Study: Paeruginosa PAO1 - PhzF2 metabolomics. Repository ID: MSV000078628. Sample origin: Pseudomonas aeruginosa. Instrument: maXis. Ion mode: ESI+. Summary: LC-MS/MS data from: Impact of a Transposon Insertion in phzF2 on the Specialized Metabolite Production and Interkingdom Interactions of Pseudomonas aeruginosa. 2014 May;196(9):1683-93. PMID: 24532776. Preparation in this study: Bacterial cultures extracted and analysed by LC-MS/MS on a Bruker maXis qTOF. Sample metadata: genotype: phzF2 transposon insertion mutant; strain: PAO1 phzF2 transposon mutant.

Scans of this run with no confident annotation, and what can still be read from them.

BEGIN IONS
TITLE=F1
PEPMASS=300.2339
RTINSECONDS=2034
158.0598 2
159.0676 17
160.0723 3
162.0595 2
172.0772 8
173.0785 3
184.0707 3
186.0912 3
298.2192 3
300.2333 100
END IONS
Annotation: [M+H]+ of C20H29NO; a weak lead is 2-Undecyl-4(1H)-quinolinone, CCCCCCCCCCCc1cc(=O)c2ccccc2[nH]1 or something close to it. Likely class: Quinolines and derivatives. A better scan would help confirm this. (p = 0.68).
Structure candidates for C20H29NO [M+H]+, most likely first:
- 2-Undecyl-4(1H)-quinolinone, CCCCCCCCCCCc1cc(=O)c2ccccc2[nH]1 68%
- none of these 32%
Assigned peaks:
- m/z 158.0598 C10H8NO+
- m/z 159.0676 C10H9NO+•
- m/z 186.0912 C12H12NO+
- m/z 300.2333 C20H30NO+ precursor

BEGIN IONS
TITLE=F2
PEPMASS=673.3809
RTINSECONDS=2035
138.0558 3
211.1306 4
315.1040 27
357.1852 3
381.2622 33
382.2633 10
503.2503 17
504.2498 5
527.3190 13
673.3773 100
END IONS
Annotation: [M+Na]+ of C32H58O13; a weak lead is Rha-Rha-C10-C10, CCCCCCCC(CC(=O)O)OC(=O)CC(CCCCCCC)OC1OC(C)C(O)C(O)C1OC1OC(C)C(O)C(O)C1O or something close to it. Likely class: Fatty Acyls. (p = 0.65).
Structure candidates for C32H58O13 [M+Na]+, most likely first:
- Rha-Rha-C10-C10, CCCCCCCC(CC(=O)O)OC(=O)CC(CCCCCCC)OC1OC(C)C(O)C(O)C1OC1OC(C)C(O)C(O)C1O 65%
- CCCCCCCC(CC(=O)O)OC(=O)CC(CCCCCCC)OC1OC(C)C(O)C(OC2OC(C)C(O)C(O)C2O)C1O 6%
- CCCCCCCC(CC(=O)O)OC(=O)CC(CCCCCCC)OC1(OC2OC(C)C(O)C(O)C2O)COC(C)C(O)C1O 5%
- CCCCCC(C)C(CC(=O)O)OC(=O)CC(OC1OC(C)C(O)C(O)C1OC1OC(C)C(O)C(O)C1O)C(C)CCCCC 4%
- none of these 20%
Assigned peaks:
- m/z 211.1306 C10H20NaO3+
- m/z 315.1040 C12H20NaO8+
- m/z 357.1852 C25H25O2+
- m/z 503.2503 C24H39O11+
- m/z 527.3190 C26H48NaO9+
- m/z 673.3773 C32H58NaO13+ precursor

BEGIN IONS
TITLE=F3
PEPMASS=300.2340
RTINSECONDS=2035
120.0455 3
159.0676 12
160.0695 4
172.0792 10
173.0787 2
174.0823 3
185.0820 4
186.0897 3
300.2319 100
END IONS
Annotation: Ion formula C20H30NO+; adduct and structure open. A better scan would help confirm this.

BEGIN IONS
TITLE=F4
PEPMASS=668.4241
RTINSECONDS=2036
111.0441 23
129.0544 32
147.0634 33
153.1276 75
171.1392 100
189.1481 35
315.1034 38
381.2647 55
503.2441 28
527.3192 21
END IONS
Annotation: Ion formula probably C32H62NO13+. This ion alone may not settle the call.

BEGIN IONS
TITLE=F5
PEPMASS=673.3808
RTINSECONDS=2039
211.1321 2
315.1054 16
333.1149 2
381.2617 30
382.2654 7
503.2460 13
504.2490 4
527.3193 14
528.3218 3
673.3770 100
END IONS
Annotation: [M+Na]+ of C32H58O13; a weak lead is Rha-Rha-C10-C10, CCCCCCCC(CC(=O)O)OC(=O)CC(CCCCCCC)OC1OC(C)C(O)C(O)C1OC1OC(C)C(O)C(O)C1O or something close to it. Likely class: Fatty Acyls. (p = 0.67).
Structure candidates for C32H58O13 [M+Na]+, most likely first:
- Rha-Rha-C10-C10, CCCCCCCC(CC(=O)O)OC(=O)CC(CCCCCCC)OC1OC(C)C(O)C(O)C1OC1OC(C)C(O)C(O)C1O 67%
- CCCCCCCC(CC(=O)O)OC(=O)CC(CCCCCCC)OC1OC(C)C(O)C(OC2OC(C)C(O)C(O)C2O)C1O 6%
- CCCCCCCC(CC(=O)O)OC(=O)CC(CCCCCCC)OC1(OC2OC(C)C(O)C(O)C2O)COC(C)C(O)C1O 5%
- CCCCCC(C)C(CC(=O)O)OC(=O)CC(OC1OC(C)C(O)C(O)C1OC1OC(C)C(O)C(O)C1O)C(C)CCCCC 4%
- none of these 18%
Assigned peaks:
- m/z 211.1321 C12H19O3+
- m/z 315.1054 C12H20NaO8+
- m/z 333.1149 C12H22NaO9+
- m/z 381.2617 C20H38NaO5+
- m/z 503.2460 C22H40NaO11+
- m/z 527.3193 C26H48NaO9+
- m/z 673.3770 C32H58NaO13+ precursor

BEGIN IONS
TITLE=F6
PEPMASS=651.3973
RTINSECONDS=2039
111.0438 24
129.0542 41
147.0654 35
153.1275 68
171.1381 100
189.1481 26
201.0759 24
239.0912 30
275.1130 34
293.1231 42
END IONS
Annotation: [M+H]+ of C32H58O13; a weak lead is Rha-Rha-C10-C10, CCCCCCCC(CC(=O)O)OC(=O)CC(CCCCCCC)OC1OC(C)C(O)C(O)C1OC1OC(C)C(O)C(O)C1O or something close to it. (p = 0.56).
Structure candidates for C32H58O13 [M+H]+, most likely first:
- Rha-Rha-C10-C10, CCCCCCCC(CC(=O)O)OC(=O)CC(CCCCCCC)OC1OC(C)C(O)C(O)C1OC1OC(C)C(O)C(O)C1O 56%
- CCCCCCCC(CC(=O)O)OC(=O)CC(CCCCCCC)OC1(OC2OC(C)C(O)C(O)C2O)COC(C)C(O)C1O 8%
- CCCCCC(C)C(CC(=O)O)OC(=O)CC(OC1OC(C)C(O)C(O)C1OC1OC(C)C(O)C(O)C1O)C(C)CCCCC 3%
- CCCCCCCC(CC(=O)O)OC(=O)CC(CCCCCCC)OC1OC(C)C(O)C(OC2OC(C)C(O)C(O)C2O)C1O 3%
- CCCCCCCC(CC(=O)O)OC(=O)CC(CCCCCCC)OC1OC(C)C(O)C(O)C1(O)C1OC(C)C(O)C(O)C1O 3%
- none of these 27%
Assigned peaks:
- m/z 111.0438 C6H7O2+
- m/z 129.0542 C6H9O3+
- m/z 147.0654 C6H11O4+
- m/z 153.1275 C10H17O+
- m/z 171.1381 C10H19O2+
- m/z 189.1481 C10H21O3+
- m/z 201.0759 C9H13O5+
- m/z 239.0912 C12H15O5+
- m/z 275.1130 C12H19O7+
- m/z 293.1231 C12H21O8+

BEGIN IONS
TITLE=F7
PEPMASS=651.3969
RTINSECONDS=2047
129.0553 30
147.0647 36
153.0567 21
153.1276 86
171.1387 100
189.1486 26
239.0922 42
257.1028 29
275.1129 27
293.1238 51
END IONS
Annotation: [M+H]+ of C32H58O13; a weak lead is Rha-Rha-C10-C10, CCCCCCCC(CC(=O)O)OC(=O)CC(CCCCCCC)OC1OC(C)C(O)C(O)C1OC1OC(C)C(O)C(O)C1O or something close to it. (p = 0.56).
Structure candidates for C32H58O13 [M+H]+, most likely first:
- Rha-Rha-C10-C10, CCCCCCCC(CC(=O)O)OC(=O)CC(CCCCCCC)OC1OC(C)C(O)C(O)C1OC1OC(C)C(O)C(O)C1O 56%
- CCCCCCCC(CC(=O)O)OC(=O)CC(CCCCCCC)OC1(OC2OC(C)C(O)C(O)C2O)COC(C)C(O)C1O 8%
- CCCCCC(C)C(CC(=O)O)OC(=O)CC(OC1OC(C)C(O)C(O)C1OC1OC(C)C(O)C(O)C1O)C(C)CCCCC 3%
- CCCCCCCC(CC(=O)O)OC(=O)CC(CCCCCCC)OC1OC(C)C(O)C(OC2OC(C)C(O)C(O)C2O)C1O 3%
- CCCCCCCC(CC(=O)O)OC(=O)CC(CCCCCCC)OC1OC(C)C(O)C(O)C1(O)C1OC(C)C(O)C(O)C1O 3%
- none of these 27%
Assigned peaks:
- m/z 129.0553 C6H9O3+
- m/z 147.0647 C6H11O4+
- m/z 153.1276 C10H17O+
- m/z 171.1387 C10H19O2+
- m/z 189.1486 C10H21O3+
- m/z 239.0922 C12H15O5+
- m/z 257.1028 C12H17O6+
- m/z 275.1129 C12H19O7+
- m/z 293.1238 C12H21O8+

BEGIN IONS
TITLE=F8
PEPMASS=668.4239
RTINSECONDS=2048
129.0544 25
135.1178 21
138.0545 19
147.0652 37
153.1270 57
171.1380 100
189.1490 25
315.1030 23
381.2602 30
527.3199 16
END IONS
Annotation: C32H62NO13+; most likely C32H58O13 as [M+NH4]+. No structure assigned. (p = 0.89).
Structure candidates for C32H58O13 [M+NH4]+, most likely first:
- Rha-Rha-C10-C10, CCCCCCCC(CC(=O)O)OC(=O)CC(CCCCCCC)OC1OC(C)C(O)C(O)C1OC1OC(C)C(O)C(O)C1O 47%
- CCCCCCCC(CC(=O)O)OC(=O)CC(CCCCCCC)OC1OC(C)C(O)C(OC2OC(C)C(O)C(O)C2O)C1O 12%
- none of these 41%
Assigned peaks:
- m/z 129.0544 C6H9O3+
- m/z 135.1178 C10H15+
- m/z 147.0652 C6H11O4+
- m/z 153.1270 C10H17O+
- m/z 171.1380 C10H19O2+
- m/z 189.1490 C10H21O3+
- m/z 315.1030 C21H15O3+

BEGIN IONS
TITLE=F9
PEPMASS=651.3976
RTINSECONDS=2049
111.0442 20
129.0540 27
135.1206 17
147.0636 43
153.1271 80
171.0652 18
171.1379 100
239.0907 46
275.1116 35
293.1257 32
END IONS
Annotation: [M+H]+ of C32H58O13; a weak lead is Rha-Rha-C10-C10, CCCCCCCC(CC(=O)O)OC(=O)CC(CCCCCCC)OC1OC(C)C(O)C(O)C1OC1OC(C)C(O)C(O)C1O or something close to it. (p = 0.55).
Structure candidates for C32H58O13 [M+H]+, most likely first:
- Rha-Rha-C10-C10, CCCCCCCC(CC(=O)O)OC(=O)CC(CCCCCCC)OC1OC(C)C(O)C(O)C1OC1OC(C)C(O)C(O)C1O 55%
- CCCCCCCC(CC(=O)O)OC(=O)CC(CCCCCCC)OC1(OC2OC(C)C(O)C(O)C2O)COC(C)C(O)C1O 8%
- CCCCCC(C)C(CC(=O)O)OC(=O)CC(OC1OC(C)C(O)C(O)C1OC1OC(C)C(O)C(O)C1O)C(C)CCCCC 3%
- CCCCCCCC(CC(=O)O)OC(=O)CC(CCCCCCC)OC1OC(C)C(O)C(OC2OC(C)C(O)C(O)C2O)C1O 3%
- CCCCCCCC(CC(=O)O)OC(=O)CC(CCCCCCC)OC1OC(C)C(O)C(O)C1(O)C1OC(C)C(O)C(O)C1O 3%
- none of these 28%
Assigned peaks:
- m/z 111.0442 C6H7O2+
- m/z 129.0540 C6H9O3+
- m/z 153.1271 C10H17O+
- m/z 171.0652 C8H11O4+
- m/z 171.1379 C10H19O2+
- m/z 239.0907 C12H15O5+
- m/z 275.1116 C12H19O7+

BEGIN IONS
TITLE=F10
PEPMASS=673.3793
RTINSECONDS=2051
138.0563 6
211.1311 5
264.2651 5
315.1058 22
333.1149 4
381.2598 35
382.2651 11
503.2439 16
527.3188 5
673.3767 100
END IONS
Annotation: [M+Na]+ of C32H58O13; a weak lead is Rha-Rha-C10-C10, CCCCCCCC(CC(=O)O)OC(=O)CC(CCCCCCC)OC1OC(C)C(O)C(O)C1OC1OC(C)C(O)C(O)C1O or something close to it. This ion alone may not settle the call. (p = 0.50).
Assigned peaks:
- m/z 211.1311 C10H20NaO3+
- m/z 315.1058 C12H20NaO8+
- m/z 333.1149 C12H22NaO9+
- m/z 381.2598 C20H38NaO5+
- m/z 527.3188 C26H48NaO9+
- m/z 673.3767 C32H58NaO13+ precursor

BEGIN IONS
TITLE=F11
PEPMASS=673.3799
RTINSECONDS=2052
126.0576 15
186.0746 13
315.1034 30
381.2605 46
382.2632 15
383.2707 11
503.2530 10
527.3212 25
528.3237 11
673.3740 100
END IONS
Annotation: Ion formula C32H58NaO13+; adduct and structure open. A better scan would help confirm this.

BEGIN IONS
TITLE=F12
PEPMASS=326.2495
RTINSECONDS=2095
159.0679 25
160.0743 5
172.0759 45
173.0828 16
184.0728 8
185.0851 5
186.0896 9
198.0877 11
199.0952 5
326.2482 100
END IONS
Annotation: C22H32NO+; most likely C22H31NO as [M+H]+. No structure assigned. Likely class: Quinolines and derivatives. A better scan would help confirm this. (p = 0.90).
Structure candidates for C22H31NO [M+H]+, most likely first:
- 2-[(E)-tridec-4-enyl]-1H-quinolin-4-one, CCCCCCCCC=CCCCc1cc(=O)c2ccccc2[nH]1 30%
- 3-[(E)-dodec-1-enyl]-2-methyl-1H-quinolin-4-one, CCCCCCCCCCC=Cc1c(C)[nH]c2ccccc2c1=O 4%
- none of these 66%
Assigned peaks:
- m/z 159.0679 C10H9NO+•
- m/z 172.0759 C11H10NO+
- m/z 173.0828 C11H11NO+•
- m/z 326.2482 C22H32NO+ precursor

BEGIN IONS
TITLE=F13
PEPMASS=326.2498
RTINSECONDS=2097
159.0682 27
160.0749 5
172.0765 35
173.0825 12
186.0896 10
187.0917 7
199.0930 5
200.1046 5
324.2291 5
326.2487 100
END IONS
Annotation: Ion formula probably C22H32NO+. A better scan would help confirm this. (p = 0.80).
Structure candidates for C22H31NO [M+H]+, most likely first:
- 2-[(Z)-dodec-7-enyl]-1-methylquinolin-4-one, CCCCC=CCCCCCCc1cc(=O)c2ccccc2n1C 9%
- 3-[(E)-dodec-1-enyl]-2-methyl-1H-quinolin-4-one, CCCCCCCCCCC=Cc1c(C)[nH]c2ccccc2c1=O 4%
- 2-[(E)-dodec-1-enyl]-1-methylquinolin-4-one, CCCCCCCCCCC=Cc1cc(=O)c2ccccc2n1C 3%
- 2-[(Z)-dodec-5-enyl]-1-methylquinolin-4-one, CCCCCCC=CCCCCc1cc(=O)c2ccccc2n1C 3%
- none of these 81%
Assigned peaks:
- m/z 159.0682 C10H9NO+•
- m/z 160.0749 C10H10NO+
- m/z 172.0765 C11H10NO+
- m/z 326.2487 C22H32NO+ precursor

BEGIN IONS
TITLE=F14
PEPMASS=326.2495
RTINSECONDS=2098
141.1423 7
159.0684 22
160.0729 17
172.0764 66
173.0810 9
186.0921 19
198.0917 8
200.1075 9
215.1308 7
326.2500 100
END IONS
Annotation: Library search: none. Ranked ion formulas (unconfirmed): C22H32NO+ (score 0.71, explains 53%). Top candidate: [M+H]+ of C22H31NO. If C22H32NO+: peaks explained: 200.1075 C13H14NO+, 198.0917 C13H12NO+, 186.0921 C12H12NO+, 172.0764 C11H10NO+.

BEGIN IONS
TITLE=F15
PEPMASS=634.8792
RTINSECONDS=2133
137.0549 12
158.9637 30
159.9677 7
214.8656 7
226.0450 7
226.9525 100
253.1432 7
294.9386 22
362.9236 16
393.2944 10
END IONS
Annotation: Reads as inorganic or metal-containing ion. (p = 0.80)

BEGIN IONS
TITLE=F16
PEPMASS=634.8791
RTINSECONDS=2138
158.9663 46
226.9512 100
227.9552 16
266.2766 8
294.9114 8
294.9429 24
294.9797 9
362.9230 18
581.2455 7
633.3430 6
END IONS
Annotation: Reads as inorganic or metal-containing ion. (p = 0.80)

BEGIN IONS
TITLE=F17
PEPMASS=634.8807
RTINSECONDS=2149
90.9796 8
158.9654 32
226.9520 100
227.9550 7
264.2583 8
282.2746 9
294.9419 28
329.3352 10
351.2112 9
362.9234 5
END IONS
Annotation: Reads as inorganic or metal-containing ion. (p = 0.80)

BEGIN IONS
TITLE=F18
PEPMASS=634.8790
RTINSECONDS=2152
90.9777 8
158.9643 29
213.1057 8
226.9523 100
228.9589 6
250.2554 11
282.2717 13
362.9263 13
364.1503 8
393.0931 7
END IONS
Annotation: Reads as inorganic or metal-containing ion. (p = 0.80)

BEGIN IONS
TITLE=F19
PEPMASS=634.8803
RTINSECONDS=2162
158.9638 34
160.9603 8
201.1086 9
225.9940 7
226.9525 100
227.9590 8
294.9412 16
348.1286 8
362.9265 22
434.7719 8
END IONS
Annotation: Reads as inorganic or metal-containing ion. (p = 0.80)

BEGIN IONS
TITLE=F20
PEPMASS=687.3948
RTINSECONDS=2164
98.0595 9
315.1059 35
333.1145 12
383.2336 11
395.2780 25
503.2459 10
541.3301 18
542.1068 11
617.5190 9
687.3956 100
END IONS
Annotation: Ion formula probably C33H60NaO13+. A better scan would help confirm this. (p = 0.74).
Assigned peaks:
- m/z 315.1059 C12H20NaO8+
- m/z 333.1145 C12H22NaO9+
- m/z 503.2459 C22H40NaO11+
- m/z 687.3956 C33H60NaO13+ precursor

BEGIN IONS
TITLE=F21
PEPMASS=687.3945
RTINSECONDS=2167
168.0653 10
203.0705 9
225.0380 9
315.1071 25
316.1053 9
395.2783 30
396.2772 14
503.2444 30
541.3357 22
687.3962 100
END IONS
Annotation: Ion formula probably C33H60NaO13+. A better scan would help confirm this. (p = 0.74).
Assigned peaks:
- m/z 203.0705 C12H11O3+
- m/z 225.0380 C8H10NaO6+
- m/z 315.1071 C14H19O8+
- m/z 503.2444 C22H40NaO11+
- m/z 541.3357 C27H50NaO9+
- m/z 687.3962 C33H60NaO13+ precursor

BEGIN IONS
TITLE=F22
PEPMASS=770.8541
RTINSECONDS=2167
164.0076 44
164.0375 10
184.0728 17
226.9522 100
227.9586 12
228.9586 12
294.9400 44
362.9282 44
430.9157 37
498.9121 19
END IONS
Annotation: Probably not a sample metabolite as such: salt cluster ion, C11H7O18F6Na10+. A better scan would help confirm this. (p = 0.88)

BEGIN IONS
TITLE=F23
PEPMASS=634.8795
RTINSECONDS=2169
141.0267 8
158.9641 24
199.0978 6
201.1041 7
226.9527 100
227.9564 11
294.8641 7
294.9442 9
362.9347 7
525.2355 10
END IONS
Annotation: Reads as inorganic or metal-containing ion. (p = 0.80)

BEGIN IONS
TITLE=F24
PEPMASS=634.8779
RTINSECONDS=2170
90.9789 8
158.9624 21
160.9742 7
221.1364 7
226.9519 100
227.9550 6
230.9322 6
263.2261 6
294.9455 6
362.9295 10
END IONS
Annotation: Reads as inorganic or metal-containing ion. (p = 0.80)

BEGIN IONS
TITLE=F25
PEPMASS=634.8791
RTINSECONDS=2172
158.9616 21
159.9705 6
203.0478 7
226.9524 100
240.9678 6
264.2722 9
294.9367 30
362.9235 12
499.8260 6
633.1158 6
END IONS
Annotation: Reads as inorganic or metal-containing ion. (p = 0.80)

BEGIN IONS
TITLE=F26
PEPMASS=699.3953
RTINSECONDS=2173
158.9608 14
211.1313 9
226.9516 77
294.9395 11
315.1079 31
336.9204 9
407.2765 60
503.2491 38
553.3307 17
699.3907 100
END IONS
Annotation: C34H60NaO13+; most likely C34H60O13 as [M+Na]+. No structure assigned. Likely class: Fatty Acyls. (p = 0.90).
Structure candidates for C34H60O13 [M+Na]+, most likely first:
- CCCCCCCC=CC(CC(=O)O)OC(=O)CC(CCCCCCC)OC1OC(C)C(O)C(O)C1OC1OC(C)C(O)C(O)C1O (in silico) 19%
- none of these 81%
Assigned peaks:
- m/z 211.1313 C10H20NaO3+
- m/z 315.1079 C14H19O8+
- m/z 407.2765 C22H40NaO5+
- m/z 699.3907 C34H60NaO13+ precursor

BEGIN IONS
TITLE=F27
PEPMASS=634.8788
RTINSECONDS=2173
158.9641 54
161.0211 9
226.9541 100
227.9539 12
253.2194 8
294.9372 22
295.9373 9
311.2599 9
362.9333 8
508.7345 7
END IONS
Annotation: Reads as inorganic or metal-containing ion. (p = 0.80)

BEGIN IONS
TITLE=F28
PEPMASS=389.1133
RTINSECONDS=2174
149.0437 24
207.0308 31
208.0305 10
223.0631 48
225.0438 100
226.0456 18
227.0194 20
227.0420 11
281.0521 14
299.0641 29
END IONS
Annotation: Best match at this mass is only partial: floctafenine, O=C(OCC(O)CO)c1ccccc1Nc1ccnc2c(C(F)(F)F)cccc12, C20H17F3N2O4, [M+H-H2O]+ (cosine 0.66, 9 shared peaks). No formula scored well.

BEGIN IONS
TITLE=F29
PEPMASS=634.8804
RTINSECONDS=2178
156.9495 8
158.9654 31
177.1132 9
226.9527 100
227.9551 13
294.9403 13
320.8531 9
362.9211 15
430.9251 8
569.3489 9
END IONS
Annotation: Reads as inorganic or metal-containing ion. (p = 0.80)

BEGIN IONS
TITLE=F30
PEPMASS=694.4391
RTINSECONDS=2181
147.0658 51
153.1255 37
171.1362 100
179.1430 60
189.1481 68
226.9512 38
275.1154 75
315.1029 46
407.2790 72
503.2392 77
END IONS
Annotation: Ion formula probably C34H64NO13+. This ion alone may not settle the call.

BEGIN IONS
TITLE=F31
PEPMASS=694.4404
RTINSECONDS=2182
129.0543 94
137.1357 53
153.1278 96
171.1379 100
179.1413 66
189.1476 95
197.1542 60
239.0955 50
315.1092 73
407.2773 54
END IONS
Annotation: Ion formula probably C34H64NO13+.

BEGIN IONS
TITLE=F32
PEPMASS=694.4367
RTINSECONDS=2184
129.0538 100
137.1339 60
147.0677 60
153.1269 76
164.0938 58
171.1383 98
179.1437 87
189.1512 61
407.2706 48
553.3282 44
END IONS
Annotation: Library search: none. No formula scored well. Fragments with one fitting formula: 171.1383 C10H19O2+.

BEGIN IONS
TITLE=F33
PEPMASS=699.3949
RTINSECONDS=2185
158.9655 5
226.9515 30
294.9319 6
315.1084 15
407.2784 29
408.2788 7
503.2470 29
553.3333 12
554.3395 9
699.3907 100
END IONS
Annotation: C34H60NaO13+; most likely C34H60O13 as [M+Na]+. No structure assigned. Likely class: Fatty Acyls. (p = 0.89).
Structure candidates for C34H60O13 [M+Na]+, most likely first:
- CCCCCCCC=CC(CC(=O)O)OC(=O)CC(CCCCCCC)OC1OC(C)C(O)C(O)C1OC1OC(C)C(O)C(O)C1O (in silico) 19%
- none of these 81%
Assigned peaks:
- m/z 315.1084 C14H19O8+
- m/z 553.3333 C28H50NaO9+
- m/z 699.3907 C34H60NaO13+ precursor

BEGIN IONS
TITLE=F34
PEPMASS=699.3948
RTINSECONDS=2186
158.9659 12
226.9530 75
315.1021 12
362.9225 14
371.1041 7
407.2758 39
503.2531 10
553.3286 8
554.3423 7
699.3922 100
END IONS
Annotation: C34H60NaO13+; most likely C34H60O13 as [M+Na]+. No structure assigned.
